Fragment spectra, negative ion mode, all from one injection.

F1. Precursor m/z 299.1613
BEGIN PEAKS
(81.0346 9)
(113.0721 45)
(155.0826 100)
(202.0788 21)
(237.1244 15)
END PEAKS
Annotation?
Tentative composition C14H23N2O5-.
Peaks:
- m/z 81.0346 C5H5O-
- m/z 113.0721 C5H9N2O- loss of C9H14O4
- m/z 155.0826 C7H11N2O2- loss of C7H12O3
- m/z 237.1244 C12H17N2O3- loss of C2H6O2

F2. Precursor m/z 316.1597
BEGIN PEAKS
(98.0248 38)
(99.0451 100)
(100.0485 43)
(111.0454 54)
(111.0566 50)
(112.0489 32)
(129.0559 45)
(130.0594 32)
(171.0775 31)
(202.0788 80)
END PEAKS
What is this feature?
C14H23N2O6-; most likely C14H24N2O6 as [M-H]-. No structure assigned. The selected precursor is its M+1 isotope peak.

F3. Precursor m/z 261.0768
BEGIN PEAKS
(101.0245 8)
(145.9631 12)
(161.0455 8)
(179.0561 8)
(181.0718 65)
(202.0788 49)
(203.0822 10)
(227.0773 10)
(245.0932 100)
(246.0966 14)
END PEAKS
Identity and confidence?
Tentative composition C14H13O5-. Some main peaks are unassigned, so the spectrum may be mixed.

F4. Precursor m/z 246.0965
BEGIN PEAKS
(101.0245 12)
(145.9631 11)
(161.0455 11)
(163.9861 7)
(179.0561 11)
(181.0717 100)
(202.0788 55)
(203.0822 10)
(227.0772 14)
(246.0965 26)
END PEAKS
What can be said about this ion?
Ion formula C13H13N2O3-; adduct and structure open. The selected precursor is its M+1 isotope peak.

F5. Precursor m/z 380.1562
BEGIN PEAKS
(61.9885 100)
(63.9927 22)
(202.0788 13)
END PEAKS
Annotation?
Tentative composition C15H26NO10-.

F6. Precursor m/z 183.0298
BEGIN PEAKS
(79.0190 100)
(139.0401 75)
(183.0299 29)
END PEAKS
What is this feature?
C8H7O5-; most likely C8H8O5 as [M-H]-. No structure assigned.
Peaks:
- m/z 79.0190 C5H3O- loss of C3H4O4
- m/z 139.0401 C7H7O3- loss of CO2
- m/z 183.0299 C8H7O5- (precursor)

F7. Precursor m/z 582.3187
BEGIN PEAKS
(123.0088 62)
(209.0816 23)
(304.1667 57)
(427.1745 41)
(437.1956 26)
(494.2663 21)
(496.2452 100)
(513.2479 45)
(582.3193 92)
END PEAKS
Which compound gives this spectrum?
Candidate ion formulas, none certain: C32H44N3O7-, score 0.52. Top candidate: [M-H]- of C32H45N3O7. Under C32H44N3O7-: fragments: 496.2452 C27H34N3O6-, 494.2663 C28H36N3O5-, 304.1667 C16H22N3O3-, 209.0816 C11H13O4-. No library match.

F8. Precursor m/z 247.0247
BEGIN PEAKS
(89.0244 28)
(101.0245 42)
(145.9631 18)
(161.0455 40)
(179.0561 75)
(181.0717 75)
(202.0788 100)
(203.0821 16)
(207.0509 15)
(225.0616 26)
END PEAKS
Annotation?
Small ions: 89.0244 C3H5O3-. Possible markers: 89.0244 (lactate). Formula: undetermined. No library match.

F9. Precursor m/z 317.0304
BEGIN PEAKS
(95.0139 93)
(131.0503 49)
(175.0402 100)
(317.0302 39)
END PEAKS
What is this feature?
Ion formula C15H9O8-; adduct and structure open.

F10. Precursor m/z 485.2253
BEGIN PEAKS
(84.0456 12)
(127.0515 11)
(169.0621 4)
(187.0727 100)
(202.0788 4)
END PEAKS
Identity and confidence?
Small ions: 127.0515 C5H7N2O2-, 84.0456 C4H6NO-. Candidate ion formulas, none certain: C21H33N4O9-, score 0.44. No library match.

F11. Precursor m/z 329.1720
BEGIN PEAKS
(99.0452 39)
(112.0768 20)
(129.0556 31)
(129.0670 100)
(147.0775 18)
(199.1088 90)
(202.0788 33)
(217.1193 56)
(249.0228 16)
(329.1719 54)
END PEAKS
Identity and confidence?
Candidate ion formulas, none certain: C15H25N2O6-, score 0.81. Top candidate: [M-H]- of C15H26N2O6. Under C15H25N2O6-: peaks explained: 217.1193 C9H17N2O4-, 199.1088 C9H15N2O3-, 147.0775 C5H11N2O3-, 129.0670 C5H9N2O2-, 129.0556 C6H9O3-, 112.0768 C6H10NO-, 99.0452 C5H7O2-. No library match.

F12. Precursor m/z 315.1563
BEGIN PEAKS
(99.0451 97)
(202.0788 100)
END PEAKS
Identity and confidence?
Tentative composition C14H23N2O6-. This ion alone may not settle the call. Some main peaks are unassigned, so the spectrum may be mixed.

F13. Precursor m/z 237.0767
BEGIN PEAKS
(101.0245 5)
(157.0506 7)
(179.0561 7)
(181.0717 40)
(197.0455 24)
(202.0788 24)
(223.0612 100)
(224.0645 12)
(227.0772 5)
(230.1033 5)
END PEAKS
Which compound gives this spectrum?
C12H13O5-; most likely C12H14O5 as [M-H]-. No structure assigned.
Peaks:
- m/z 101.0245 C4H5O3- loss of C8H8O2
- m/z 157.0506 C7H9O4- loss of C5H4O
- m/z 197.0455 C9H9O5- loss of C3H4
- m/z 223.0612 C11H11O5- loss of CH2

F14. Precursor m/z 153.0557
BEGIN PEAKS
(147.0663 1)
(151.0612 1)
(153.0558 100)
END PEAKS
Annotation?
Ion formula C8H9O3-; adduct and structure open. May be an in-source fragment.

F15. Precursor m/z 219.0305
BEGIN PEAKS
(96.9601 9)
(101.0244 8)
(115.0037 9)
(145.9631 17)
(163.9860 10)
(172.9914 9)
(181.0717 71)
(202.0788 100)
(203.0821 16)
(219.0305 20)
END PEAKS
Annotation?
Formula: undetermined. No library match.

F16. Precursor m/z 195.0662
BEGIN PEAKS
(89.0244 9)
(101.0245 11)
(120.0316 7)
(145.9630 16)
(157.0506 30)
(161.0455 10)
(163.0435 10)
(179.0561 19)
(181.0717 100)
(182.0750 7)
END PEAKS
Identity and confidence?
Tentative composition C10H11O4-. Some main peaks are unassigned, so the spectrum may be mixed.

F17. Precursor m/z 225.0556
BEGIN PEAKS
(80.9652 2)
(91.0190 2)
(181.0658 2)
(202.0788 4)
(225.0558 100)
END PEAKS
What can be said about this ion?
Ion formula C14H9O3-; adduct and structure open. This ion alone may not settle the call.

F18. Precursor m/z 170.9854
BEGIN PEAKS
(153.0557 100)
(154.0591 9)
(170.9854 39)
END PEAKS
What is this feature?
Tentative composition C7H4ClO3-. Some main peaks are unassigned, so the spectrum may be mixed.

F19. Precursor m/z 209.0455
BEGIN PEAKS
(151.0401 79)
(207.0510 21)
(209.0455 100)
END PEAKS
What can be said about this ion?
C10H9O5-; most likely C10H10O5 as [M-H]-. No structure assigned. This scan alone may not settle the call.
Peaks:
- m/z 151.0401 C8H7O3- loss of C2H2O2
- m/z 209.0455 C10H9O5- (precursor)
Candidates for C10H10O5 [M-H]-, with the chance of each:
- 5,7-dihydroxy-4-(hydroxymethyl)-6-methylphthalide, Cc1c(O)c(CO)c2c(c1O)C(=O)OC2, p=0.12
- something else, p=0.88

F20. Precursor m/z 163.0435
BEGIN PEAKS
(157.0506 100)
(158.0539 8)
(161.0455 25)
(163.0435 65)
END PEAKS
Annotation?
Ion formula C6H11O3S-; adduct and structure open. This scan alone may not settle the call. Some main peaks are unassigned, so the spectrum may be mixed.

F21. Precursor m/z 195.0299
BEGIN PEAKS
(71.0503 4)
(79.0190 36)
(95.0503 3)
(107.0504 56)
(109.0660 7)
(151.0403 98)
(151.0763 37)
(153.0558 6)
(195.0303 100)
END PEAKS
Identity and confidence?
C9H7O5-; most likely C9H8O5 as [M-H]-. No structure assigned.
Peaks:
- m/z 79.0190 C5H3O- loss of C4H4O4
- m/z 107.0504 C7H7O- loss of C2O4
- m/z 151.0403 C8H7O3- loss of CO2
- m/z 195.0303 C9H7O5- (precursor)

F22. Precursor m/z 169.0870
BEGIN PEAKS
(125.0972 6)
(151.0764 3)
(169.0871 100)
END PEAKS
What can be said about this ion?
C9H13O3-; most likely C9H14O3 as [M-H]-. No structure assigned. This scan alone may not settle the call.
Peaks:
- m/z 125.0972 C8H13O- loss of CO2
- m/z 151.0764 C9H11O2- loss of H2O
- m/z 169.0871 C9H13O3- (precursor)

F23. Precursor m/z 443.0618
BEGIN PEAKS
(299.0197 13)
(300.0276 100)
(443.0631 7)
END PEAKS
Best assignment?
Ion formula C21H15O11-; adduct and structure open.
Peaks:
- m/z 300.0276 C15H8O7-•
- m/z 443.0631 C21H15O11- (precursor)

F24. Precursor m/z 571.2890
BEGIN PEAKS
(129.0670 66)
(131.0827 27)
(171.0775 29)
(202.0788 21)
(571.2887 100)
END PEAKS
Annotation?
Tentative composition C26H41N4O10-. The selected precursor is its M+2 isotope peak.

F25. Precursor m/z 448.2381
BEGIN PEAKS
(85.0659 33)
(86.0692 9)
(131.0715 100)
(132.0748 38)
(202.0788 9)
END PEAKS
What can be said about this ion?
Small ions: 131.0715 C6H11O3-, 85.0659 C5H9O-. Formula: undetermined. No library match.

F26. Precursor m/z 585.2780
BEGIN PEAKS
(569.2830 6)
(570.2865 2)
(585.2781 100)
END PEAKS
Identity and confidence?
Tentative composition C26H41N4O11-. This scan alone may not settle the call.

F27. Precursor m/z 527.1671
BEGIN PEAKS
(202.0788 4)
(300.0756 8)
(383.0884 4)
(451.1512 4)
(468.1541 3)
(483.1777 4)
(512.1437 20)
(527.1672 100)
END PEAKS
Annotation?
Losses from the precursor: CO2 to 483.1777. Candidate ion formulas, none certain: C26H27N2O10-, score 0.75. Top candidate: [M-H]- of C26H28N2O10. Under C26H27N2O10-: assigned ions: 483.1777 C25H27N2O8-, 451.1512 C24H23N2O7-, 383.0884 C19H15N2O7-. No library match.

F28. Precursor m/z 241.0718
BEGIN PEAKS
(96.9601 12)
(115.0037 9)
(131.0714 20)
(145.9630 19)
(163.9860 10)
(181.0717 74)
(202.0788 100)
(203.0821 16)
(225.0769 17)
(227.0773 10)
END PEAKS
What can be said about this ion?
Tentative composition C11H13O6-. Some main peaks are unassigned, so the spectrum may be mixed.

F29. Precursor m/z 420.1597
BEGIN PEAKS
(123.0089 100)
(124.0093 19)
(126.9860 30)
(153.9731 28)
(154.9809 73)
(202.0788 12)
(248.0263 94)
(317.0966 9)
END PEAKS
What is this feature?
Candidate ion formulas, none certain: C20H26N3O5S-, score 0.90. Top candidate: [M-H]- of C20H27N3O5S. Under C20H26N3O5S-: main product ions: 317.0966 C16H17N2O3S-, 126.9860 C5H3O2S-. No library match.

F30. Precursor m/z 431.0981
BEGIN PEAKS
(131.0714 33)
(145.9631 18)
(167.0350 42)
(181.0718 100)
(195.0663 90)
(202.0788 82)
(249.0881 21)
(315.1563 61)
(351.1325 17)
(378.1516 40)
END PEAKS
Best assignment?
Tentative composition C21H19O10-.
Peaks:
- m/z 131.0714 C6H11O3-
- m/z 167.0350 C8H7O4-
- m/z 195.0663 C10H11O4-

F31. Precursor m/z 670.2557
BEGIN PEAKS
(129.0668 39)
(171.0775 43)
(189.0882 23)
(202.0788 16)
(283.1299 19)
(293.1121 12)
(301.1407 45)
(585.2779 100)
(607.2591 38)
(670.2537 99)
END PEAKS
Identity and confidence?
Small ions: 171.0775 C7H11N2O3-, 129.0668 C5H9N2O2-. Formula: undetermined. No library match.

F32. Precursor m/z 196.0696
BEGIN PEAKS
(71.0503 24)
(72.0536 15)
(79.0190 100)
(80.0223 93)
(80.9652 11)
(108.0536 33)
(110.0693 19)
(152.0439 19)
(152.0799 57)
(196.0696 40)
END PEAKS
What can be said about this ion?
Ion formula C10H11O4-; adduct and structure open. The selected precursor is its M+1 isotope peak.

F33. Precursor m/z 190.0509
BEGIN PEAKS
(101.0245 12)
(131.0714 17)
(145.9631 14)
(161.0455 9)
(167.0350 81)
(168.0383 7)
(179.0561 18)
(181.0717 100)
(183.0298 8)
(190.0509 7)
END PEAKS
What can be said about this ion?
Tentative composition C10H8NO3-. Some main peaks are unassigned, so the spectrum may be mixed.

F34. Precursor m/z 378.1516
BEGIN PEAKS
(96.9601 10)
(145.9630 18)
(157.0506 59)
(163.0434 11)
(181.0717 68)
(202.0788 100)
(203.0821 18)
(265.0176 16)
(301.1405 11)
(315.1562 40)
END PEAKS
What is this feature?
Small ions: 157.0506 C7H9O4-. Formula: undetermined. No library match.
